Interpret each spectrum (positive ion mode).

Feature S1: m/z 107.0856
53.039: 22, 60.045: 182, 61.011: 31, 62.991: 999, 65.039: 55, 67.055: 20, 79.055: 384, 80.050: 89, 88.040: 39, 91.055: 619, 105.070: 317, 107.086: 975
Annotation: The ion is C8H11+. RT 7.6 min. CE 30.

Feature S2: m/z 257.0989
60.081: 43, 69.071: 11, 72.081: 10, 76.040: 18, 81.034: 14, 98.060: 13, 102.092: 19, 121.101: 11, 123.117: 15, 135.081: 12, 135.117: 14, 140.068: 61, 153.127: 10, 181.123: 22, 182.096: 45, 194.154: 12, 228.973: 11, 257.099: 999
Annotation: Fragments with one fitting formula: 81.034 C5H5O+, 76.040 C2H6NO2+, 72.081 C4H10N+, 69.071 C5H9+. RT 7.6 min. CE 30.

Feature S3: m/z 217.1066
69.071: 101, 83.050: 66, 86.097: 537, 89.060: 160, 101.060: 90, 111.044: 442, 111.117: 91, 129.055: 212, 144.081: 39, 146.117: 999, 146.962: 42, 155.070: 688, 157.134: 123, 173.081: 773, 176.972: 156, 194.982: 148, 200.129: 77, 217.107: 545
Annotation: Fragments with one fitting formula: 129.055 C6H9O3+, 111.117 C8H15+, 111.044 C6H7O2+, 101.060 C5H9O2+, 89.060 C4H9O2+, 86.097 C5H12N+. Often a marker: 89.060 (polyethylene glycol unit), 86.097 (leucine or isoleucine immonium); isomers are possible. The spectrum may be mixed. RT 7.6 min. CE 30.

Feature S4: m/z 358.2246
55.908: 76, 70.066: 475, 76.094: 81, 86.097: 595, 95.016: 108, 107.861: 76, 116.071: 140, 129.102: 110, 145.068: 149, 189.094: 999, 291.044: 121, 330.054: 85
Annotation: Fragments with one fitting formula: 129.102 C6H13N2O+, 116.071 C5H10NO2+, 86.097 C5H12N+. Often a marker: 86.097 (leucine or isoleucine immonium); isomers are possible. RT 7.6 min. CE 30.

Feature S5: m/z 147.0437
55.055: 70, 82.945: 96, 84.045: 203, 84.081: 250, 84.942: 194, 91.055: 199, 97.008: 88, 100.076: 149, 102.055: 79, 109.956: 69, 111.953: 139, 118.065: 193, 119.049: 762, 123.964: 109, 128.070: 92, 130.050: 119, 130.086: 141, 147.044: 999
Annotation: Neutral losses: CO to 119.049. Fragments with one fitting formula: 100.076 C5H10NO+, 91.055 C7H7+, 84.081 C5H10N+, 84.045 C4H6NO+, 55.055 C4H7+. Often a marker: 91.055 (benzyl or tropylium), 84.081 (lysine or pipecolate immonium), 84.045 (glutamate or glutamine fragment); isomers are possible. RT 7.7 min. CE 30.

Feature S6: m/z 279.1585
57.071: 277 C4H9+, 149.023: 999 C8H5O3+, 150.026: 43, 167.033: 24
Annotation: Tentatively Dibutyl phthalate, CCCCOC(=O)c1ccccc1C(=O)OCCCC or a related isomer (C16H22O4, [M+H]+). Likely class: Benzene and substituted derivatives. RT 7.7 min. CE 30.
Chance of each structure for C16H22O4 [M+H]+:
  Dibutyl phthalate, CCCCOC(=O)c1ccccc1C(=O)OCCCC: 0.55
  Diisobutyl phthalate, CC(C)COC(=O)c1ccccc1C(=O)OCC(C)C: 0.11
  not listed: 0.34

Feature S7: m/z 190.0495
121.028: 21, 149.023: 999 C8H5O3+, 150.027: 47, 167.034: 21
Annotation: Tentative composition C10H8NO3+. RT 7.7 min. CE 30.

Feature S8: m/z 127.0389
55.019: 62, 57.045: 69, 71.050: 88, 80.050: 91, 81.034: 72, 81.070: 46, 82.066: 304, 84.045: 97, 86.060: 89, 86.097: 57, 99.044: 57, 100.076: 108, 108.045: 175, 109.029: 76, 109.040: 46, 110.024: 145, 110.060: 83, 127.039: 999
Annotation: Neutral losses: H2O to 109.029, CO to 99.044, CH2O2 to 81.034. Fragments with one fitting formula: 109.029 C6H5O2+, 99.044 C5H7O2+, 81.034 C5H5O+, 71.050 C4H7O+, 55.019 C3H3O+. RT 7.7 min. CE 30.

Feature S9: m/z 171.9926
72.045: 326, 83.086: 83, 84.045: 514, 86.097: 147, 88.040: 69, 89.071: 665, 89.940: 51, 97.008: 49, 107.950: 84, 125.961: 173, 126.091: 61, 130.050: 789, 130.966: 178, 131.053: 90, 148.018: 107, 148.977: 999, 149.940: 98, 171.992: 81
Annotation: No annotation. RT 7.7 min. CE 30.

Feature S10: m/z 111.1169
55.055: 266 C4H7+, 68.050: 133, 69.070: 999 C5H9+, 70.066: 54, 82.053: 38, 82.066: 38, 83.050: 55, 83.061: 88, 83.086: 43 C6H11+, 84.081: 44, 87.004: 463, 88.004: 141, 89.002: 43, 94.029: 42, 96.010: 125, 97.010: 220, 98.007: 73, 106.015: 39
Annotation: Tentative composition C8H15+. The spectrum may be mixed. RT 7.7 min. CE 30.

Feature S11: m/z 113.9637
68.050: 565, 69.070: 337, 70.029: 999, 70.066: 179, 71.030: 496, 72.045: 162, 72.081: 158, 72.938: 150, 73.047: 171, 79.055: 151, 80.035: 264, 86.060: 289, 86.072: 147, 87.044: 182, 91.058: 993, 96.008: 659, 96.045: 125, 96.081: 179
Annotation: Unassigned. The spectrum may be mixed. RT 7.7 min. CE 30.

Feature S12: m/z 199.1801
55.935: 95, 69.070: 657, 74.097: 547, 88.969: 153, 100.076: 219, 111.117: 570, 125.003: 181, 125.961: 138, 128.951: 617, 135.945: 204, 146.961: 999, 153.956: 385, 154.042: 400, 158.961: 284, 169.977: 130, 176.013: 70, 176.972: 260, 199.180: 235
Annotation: Likely formula C11H22N2O ([M+H]+, ion C11H23N2O+). Some main peaks are unassigned, so the spectrum may be mixed. The spectrum may be mixed. RT 7.7 min. CE 30.

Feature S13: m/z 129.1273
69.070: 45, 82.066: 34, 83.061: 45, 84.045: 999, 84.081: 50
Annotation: Tentative composition C8H17O+. This ion alone may not settle the call. Some main peaks are unassigned, so the spectrum may be mixed. The spectrum may be mixed. RT 7.7 min. CE 30.

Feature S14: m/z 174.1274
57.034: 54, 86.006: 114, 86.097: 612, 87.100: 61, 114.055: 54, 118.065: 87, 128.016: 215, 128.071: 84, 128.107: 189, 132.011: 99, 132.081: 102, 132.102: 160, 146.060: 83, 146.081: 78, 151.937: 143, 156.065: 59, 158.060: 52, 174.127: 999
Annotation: Tentative composition C12H16N+. The spectrum may be mixed. RT 7.7 min. CE 30.

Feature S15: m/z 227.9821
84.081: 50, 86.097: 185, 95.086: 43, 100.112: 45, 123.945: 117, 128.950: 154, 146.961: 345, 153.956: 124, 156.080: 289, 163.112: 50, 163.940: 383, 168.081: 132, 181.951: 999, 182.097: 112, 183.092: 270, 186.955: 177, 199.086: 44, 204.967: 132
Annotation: Reads as inorganic or metal-containing ion. The spectrum may be mixed. RT 7.7 min. CE 30.

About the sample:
Organism or sample type: Mus musculus
Instrument: Thermo Q Exactive Orbitrap
Study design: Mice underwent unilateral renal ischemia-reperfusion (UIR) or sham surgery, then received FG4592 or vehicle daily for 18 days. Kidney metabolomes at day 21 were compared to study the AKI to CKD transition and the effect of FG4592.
Sample: material: kidney; strain: C57BL/6; treatment: unilateral ischemia-reperfusion (UIR); method: positive mode; time: day 21 after surgery
Title: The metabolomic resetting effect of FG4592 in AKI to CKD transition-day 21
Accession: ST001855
